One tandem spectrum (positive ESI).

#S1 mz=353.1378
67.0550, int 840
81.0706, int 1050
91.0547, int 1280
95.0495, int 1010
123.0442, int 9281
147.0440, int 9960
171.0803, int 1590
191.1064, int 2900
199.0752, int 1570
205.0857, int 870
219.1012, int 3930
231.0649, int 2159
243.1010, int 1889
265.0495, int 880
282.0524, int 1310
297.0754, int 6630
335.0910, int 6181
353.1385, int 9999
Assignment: Ion formula probably C21H21O5+. Confidence 0.83. Energy setting: 27.5.
Ranked candidates for C21H20O5 [M+H]+: CC(C)=CCc1c2c(cc3c1OC1c4ccc(O)cc4OCC31)OCO2, p=20% | Neorauflavene, COc1c2c(cc3c1C=CC(C)(C)O3)OCC(c1ccc(O)cc1O)=C2, p=19% | CC(C)=CCc1c(O)ccc2c1OCC1c3cc4c(cc3OC21)OCO4, p=5% | something else, p=56%
Annotated peaks: m/z 353.1385 C21H21O5+ precursor | m/z 297.0754 C17H13O5+ (C4H8 lost) | m/z 282.0524 C16H10O5+• | m/z 265.0495 C16H9O4+ (C5H12O lost) | m/z 243.1010 C15H15O3+ | m/z 231.0649 C13H11O4+ | m/z 219.1012 C13H15O3+ | m/z 205.0857 C12H13O3+ | m/z 199.0752 C13H11O2+ | m/z 191.1064 C12H15O2+ | m/z 171.0803 C12H11O+ | m/z 147.0440 C9H7O2+ | m/z 123.0442 C7H7O2+ | m/z 95.0495 C6H7O+ | m/z 91.0547 C7H7+ | m/z 81.0706 C6H9+ | m/z 67.0550 C5H7+

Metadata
Species named by the depositors: Ormosia hosiei
Acquired on: Q Exactive
Study: Reference metabolome of Ormosia hosiei, several tissues, redundant spectra removed
